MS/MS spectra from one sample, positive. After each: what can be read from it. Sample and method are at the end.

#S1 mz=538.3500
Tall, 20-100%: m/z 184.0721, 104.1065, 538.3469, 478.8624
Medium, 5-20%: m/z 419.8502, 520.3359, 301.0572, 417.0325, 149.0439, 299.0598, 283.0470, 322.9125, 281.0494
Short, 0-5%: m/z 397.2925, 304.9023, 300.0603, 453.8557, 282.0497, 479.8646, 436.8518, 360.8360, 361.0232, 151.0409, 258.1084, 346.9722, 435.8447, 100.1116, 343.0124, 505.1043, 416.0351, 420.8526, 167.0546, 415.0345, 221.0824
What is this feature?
Probably LPC 18:1;O, C26H52NO8P, as [M+H]+. (p = 0.89). Eluted at 1008 s.
Peak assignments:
- 538.3469 C26H53NO8P+ (precursor)
- 520.3359 C26H51NO7P+ loss of H2O
- 397.2925 C23H41O5+ loss of C3H12NO3P
- 184.0721 C5H15NO4P+
- 149.0439 C5H9O5+
- 104.1065 C5H14NO+

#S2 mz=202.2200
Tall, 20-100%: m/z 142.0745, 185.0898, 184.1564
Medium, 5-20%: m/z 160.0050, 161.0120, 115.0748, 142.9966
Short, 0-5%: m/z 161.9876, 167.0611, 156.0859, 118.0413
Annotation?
Formula: undetermined. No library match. Eluted at 943 s.

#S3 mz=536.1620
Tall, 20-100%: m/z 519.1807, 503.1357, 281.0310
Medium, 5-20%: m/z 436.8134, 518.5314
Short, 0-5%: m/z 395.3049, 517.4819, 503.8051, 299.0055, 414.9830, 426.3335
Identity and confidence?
Reads as siloxane background ion. This scan alone may not settle the call. (p = 0.93). Eluted at 892 s.

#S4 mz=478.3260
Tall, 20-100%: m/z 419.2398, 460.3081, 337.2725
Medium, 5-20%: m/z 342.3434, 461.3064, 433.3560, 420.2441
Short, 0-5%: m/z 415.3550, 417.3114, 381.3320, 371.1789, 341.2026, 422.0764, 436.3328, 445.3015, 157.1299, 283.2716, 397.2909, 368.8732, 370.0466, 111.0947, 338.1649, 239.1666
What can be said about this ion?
Ion formula C24H49NO6P+; adduct and structure open. This scan alone may not settle the call. Eluted at 901 s.

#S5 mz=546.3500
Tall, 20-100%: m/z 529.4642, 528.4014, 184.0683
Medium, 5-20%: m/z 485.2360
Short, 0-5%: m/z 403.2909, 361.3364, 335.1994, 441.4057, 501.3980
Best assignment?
Ion formula probably C26H54NNaO7P+. This scan alone may not settle the call. Some main peaks are unassigned, so the spectrum may be mixed. Eluted at 842 s.

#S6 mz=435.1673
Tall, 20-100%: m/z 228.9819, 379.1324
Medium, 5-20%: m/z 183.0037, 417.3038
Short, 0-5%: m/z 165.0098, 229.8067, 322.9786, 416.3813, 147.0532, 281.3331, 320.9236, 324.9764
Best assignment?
Ion formula C19H33O7P2+; adduct and structure open. This scan alone may not settle the call. Eluted at 994 s.

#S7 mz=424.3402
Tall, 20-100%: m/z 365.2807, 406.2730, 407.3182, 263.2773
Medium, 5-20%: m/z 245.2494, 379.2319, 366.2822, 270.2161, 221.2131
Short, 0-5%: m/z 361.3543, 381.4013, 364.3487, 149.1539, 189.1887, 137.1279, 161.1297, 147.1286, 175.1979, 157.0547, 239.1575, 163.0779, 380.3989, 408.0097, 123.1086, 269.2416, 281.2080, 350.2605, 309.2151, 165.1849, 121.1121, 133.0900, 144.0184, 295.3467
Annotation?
Ion formula probably C25H46NO4+. This scan alone may not settle the call. Some main peaks are unassigned, so the spectrum may be mixed. Eluted at 960 s.

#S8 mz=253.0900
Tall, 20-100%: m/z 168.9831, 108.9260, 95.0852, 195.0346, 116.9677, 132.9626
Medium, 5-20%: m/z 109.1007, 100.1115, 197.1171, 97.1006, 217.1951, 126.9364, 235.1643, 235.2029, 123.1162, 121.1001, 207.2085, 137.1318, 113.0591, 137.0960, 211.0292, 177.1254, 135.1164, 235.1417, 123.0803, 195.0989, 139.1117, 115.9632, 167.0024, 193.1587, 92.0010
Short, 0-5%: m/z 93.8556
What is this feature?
Fragments with one fitting formula: 139.1117 C9H15O+, 137.0960 C9H13O+, 135.1164 C10H15+, 123.1162 C9H15+, 123.0803 C8H11O+, 121.1001 C9H13+, 113.0591 C6H9O2+, 109.1007 C8H13+, 97.1006 C7H13+, 95.0852 C7H11+. Formula: undetermined. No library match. Eluted at 936 s.

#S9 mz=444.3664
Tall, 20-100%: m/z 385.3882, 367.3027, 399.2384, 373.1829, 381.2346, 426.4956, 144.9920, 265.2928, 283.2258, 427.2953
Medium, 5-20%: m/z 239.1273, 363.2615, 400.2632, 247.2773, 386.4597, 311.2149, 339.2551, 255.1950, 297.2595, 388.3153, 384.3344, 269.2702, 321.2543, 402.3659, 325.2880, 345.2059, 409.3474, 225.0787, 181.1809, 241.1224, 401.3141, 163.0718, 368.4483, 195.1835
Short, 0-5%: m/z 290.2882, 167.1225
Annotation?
Ion formula probably C25H50NO5+. This scan alone may not settle the call. Some main peaks are unassigned, so the spectrum may be mixed. Eluted at 1000 s.

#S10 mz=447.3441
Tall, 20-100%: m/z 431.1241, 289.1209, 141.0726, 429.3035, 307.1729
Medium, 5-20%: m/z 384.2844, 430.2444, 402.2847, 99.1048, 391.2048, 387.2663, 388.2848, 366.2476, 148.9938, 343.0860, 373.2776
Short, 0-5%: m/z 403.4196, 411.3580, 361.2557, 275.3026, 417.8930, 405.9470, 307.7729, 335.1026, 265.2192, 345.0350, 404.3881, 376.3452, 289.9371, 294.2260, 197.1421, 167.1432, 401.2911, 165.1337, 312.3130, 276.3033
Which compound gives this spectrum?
Ion formula probably C28H47O4+. Some main peaks are unassigned, so the spectrum may be mixed. Eluted at 942 s.

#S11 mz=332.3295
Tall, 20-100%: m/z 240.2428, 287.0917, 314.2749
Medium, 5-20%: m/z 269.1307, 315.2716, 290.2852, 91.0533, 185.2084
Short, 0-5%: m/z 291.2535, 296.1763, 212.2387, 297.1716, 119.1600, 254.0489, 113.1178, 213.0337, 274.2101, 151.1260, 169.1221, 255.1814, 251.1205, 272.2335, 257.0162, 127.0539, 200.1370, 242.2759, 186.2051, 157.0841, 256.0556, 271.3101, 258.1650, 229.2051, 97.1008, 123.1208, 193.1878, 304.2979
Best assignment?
Ion formula C23H42N+; adduct and structure open. This scan alone may not settle the call. Eluted at 966 s.

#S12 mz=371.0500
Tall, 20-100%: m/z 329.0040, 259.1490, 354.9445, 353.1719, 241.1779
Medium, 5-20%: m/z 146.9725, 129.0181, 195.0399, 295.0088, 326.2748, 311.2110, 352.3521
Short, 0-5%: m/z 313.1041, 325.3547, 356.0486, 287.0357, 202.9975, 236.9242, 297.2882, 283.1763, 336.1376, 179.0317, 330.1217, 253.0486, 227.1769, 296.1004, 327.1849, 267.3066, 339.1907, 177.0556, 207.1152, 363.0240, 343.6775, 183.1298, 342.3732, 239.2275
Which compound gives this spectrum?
Precursor loses C3H6 to 329.0040. Fragments with one fitting formula: 129.0181 C5H5O4+. Formula: undetermined. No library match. Eluted at 866 s.

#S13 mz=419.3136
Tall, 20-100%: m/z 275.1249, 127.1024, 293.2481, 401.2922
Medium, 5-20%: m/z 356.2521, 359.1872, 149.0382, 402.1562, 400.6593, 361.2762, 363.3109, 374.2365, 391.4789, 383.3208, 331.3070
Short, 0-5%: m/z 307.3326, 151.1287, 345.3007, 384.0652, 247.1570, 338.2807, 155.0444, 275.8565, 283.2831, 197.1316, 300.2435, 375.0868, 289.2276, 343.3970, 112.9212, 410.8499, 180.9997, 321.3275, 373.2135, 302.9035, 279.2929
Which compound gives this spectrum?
Ion formula probably C26H43O4+. This scan alone may not settle the call. Some main peaks are unassigned, so the spectrum may be mixed. Eluted at 876 s.

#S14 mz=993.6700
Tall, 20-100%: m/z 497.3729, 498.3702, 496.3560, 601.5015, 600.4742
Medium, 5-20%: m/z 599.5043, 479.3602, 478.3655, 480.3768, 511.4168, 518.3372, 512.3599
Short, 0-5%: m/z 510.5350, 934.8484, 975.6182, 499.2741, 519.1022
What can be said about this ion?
Ion formula probably C48H101N2O14P2+. What was isolated is the M+2 isotope of that ion. (p = 0.74). Eluted at 961 s.

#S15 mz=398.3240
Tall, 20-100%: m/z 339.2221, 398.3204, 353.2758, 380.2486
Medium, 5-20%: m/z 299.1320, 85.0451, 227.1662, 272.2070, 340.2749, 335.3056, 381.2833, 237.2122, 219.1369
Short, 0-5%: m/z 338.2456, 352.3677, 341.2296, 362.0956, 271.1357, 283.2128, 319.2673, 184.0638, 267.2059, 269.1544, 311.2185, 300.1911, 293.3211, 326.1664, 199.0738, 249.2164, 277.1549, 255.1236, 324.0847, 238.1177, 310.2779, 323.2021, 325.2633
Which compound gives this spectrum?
Ion formula probably C23H44NO4+. This scan alone may not settle the call. Some main peaks are unassigned, so the spectrum may be mixed. Eluted at 872 s.

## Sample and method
Source: Mus musculus
Mass spectrometer: LTQ Orbitrap Velos
Material: lung
Method: lipidomics LC-MS/MS positive mode, LTQ Orbitrap Velos
Time: 2 days
Project: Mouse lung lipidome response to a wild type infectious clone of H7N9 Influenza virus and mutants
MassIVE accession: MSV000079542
